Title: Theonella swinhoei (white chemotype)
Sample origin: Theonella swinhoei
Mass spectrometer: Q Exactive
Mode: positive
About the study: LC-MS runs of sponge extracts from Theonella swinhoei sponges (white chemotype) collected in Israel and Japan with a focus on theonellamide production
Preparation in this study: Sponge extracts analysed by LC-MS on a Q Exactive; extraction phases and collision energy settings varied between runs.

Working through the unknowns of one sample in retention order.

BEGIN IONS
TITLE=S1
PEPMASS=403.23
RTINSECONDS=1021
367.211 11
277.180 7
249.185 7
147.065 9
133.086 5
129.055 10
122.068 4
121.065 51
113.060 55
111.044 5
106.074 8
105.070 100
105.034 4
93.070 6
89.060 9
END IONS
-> Low-mass fragments fit 113.060 C6H9O2+, 111.044 C6H7O2+, 105.070 C8H9+, 93.070 C7H9+, 89.060 C4H9O2+. No confident formula. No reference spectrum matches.

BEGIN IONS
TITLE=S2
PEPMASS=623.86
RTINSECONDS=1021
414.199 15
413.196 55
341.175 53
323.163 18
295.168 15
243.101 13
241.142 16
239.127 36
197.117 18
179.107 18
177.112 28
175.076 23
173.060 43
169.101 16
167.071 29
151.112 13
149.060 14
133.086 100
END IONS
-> Low-mass fragments fit 169.101 C13H13+. No confident formula. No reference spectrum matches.

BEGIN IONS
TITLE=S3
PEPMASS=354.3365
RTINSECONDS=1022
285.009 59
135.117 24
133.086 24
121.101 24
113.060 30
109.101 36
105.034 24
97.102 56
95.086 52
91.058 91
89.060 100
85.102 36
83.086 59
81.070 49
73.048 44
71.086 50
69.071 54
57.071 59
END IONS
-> Low-mass fragments fit 135.117 C10H15+, 121.101 C9H13+, 113.060 C6H9O2+, 109.101 C8H13+, 97.102 C7H13+, 95.086 C7H11+, 89.060 C4H9O2+, 85.102 C6H13+, 83.086 C6H11+, 81.070 C6H9+, 71.086 C5H11+, 69.071 C5H9+, 57.071 C4H9+. Possible markers: 89.060 (polyethylene glycol unit). No confident formula. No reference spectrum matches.

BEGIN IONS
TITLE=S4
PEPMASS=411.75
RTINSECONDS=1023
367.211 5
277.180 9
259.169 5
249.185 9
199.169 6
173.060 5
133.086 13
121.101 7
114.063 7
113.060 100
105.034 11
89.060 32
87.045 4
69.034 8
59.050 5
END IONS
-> Low-mass fragments fit 121.101 C9H13+, 113.060 C6H9O2+, 89.060 C4H9O2+, 69.034 C4H5O+. Possible markers: 89.060 (polyethylene glycol unit). No confident formula. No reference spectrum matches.

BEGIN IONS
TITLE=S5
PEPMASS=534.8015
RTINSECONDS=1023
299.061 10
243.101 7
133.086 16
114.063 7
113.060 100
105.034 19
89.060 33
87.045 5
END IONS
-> Low-mass fragments fit 113.060 C6H9O2+, 89.060 C4H9O2+. Possible markers: 89.060 (polyethylene glycol unit). No confident formula. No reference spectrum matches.

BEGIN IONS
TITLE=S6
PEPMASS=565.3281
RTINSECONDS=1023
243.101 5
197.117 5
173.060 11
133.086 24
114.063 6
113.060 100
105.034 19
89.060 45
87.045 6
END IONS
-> Low-mass fragments fit 113.060 C6H9O2+, 89.060 C4H9O2+, 87.045 C4H7O2+. Possible markers: 89.060 (polyethylene glycol unit). No confident formula. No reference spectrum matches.

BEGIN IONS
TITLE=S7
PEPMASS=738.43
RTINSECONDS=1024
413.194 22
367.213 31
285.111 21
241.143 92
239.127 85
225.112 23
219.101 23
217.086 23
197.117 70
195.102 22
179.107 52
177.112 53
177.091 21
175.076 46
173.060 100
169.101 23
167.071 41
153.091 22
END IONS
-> Low-mass fragments fit 169.101 C13H13+. No confident formula. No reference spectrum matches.

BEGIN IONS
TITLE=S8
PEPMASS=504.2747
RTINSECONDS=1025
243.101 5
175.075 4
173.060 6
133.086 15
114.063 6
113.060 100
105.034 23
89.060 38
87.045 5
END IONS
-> Low-mass fragments fit 113.060 C6H9O2+, 89.060 C4H9O2+. Possible markers: 89.060 (polyethylene glycol unit). No confident formula. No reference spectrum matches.

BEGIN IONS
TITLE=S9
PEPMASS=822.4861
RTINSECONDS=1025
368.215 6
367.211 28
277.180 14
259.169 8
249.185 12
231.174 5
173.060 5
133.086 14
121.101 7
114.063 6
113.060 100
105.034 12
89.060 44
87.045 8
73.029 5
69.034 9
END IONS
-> Low-mass fragments fit 121.101 C9H13+, 113.060 C6H9O2+, 89.060 C4H9O2+, 87.045 C4H7O2+, 73.029 C3H5O2+, 69.034 C4H5O+. Possible markers: 89.060 (polyethylene glycol unit). No confident formula. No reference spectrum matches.

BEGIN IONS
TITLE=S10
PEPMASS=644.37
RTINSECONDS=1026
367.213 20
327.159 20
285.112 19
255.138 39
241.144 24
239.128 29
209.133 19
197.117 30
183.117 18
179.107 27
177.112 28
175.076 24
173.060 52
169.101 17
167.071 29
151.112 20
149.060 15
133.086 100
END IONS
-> Low-mass fragments fit 169.101 C13H13+. No confident formula. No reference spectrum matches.

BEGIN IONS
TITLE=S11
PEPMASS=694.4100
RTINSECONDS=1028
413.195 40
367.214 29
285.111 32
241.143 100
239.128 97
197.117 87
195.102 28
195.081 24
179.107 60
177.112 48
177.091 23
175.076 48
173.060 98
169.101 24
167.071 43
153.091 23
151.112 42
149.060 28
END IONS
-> Low-mass fragments fit 169.101 C13H13+. No confident formula. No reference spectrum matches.

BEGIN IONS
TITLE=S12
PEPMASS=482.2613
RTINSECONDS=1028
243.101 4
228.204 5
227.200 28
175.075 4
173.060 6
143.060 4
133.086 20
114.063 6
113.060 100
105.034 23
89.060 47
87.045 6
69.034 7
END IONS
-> Low-mass fragments fit 113.060 C6H9O2+, 89.060 C4H9O2+, 87.045 C4H7O2+, 69.034 C4H5O+. Possible markers: 89.060 (polyethylene glycol unit). No confident formula. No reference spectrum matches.

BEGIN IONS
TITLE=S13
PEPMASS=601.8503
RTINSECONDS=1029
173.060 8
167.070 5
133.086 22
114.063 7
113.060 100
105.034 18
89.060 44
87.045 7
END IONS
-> Low-mass fragments fit 113.060 C6H9O2+, 89.060 C4H9O2+, 87.045 C4H7O2+. Possible markers: 89.060 (polyethylene glycol unit). No confident formula. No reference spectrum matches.

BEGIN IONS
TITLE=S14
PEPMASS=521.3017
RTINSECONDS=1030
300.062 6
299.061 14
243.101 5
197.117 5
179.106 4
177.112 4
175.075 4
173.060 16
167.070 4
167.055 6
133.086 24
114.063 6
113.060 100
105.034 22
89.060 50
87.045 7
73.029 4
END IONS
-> Low-mass fragments fit 113.060 C6H9O2+, 89.060 C4H9O2+, 87.045 C4H7O2+. Possible markers: 89.060 (polyethylene glycol unit). No confident formula. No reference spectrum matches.

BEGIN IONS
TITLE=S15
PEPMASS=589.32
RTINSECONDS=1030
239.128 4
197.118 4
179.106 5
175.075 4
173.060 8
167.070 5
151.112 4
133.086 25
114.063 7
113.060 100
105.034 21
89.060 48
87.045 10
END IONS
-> Low-mass fragments fit 113.060 C6H9O2+, 89.060 C4H9O2+, 87.045 C4H7O2+. Possible markers: 89.060 (polyethylene glycol unit). No confident formula. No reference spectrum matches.
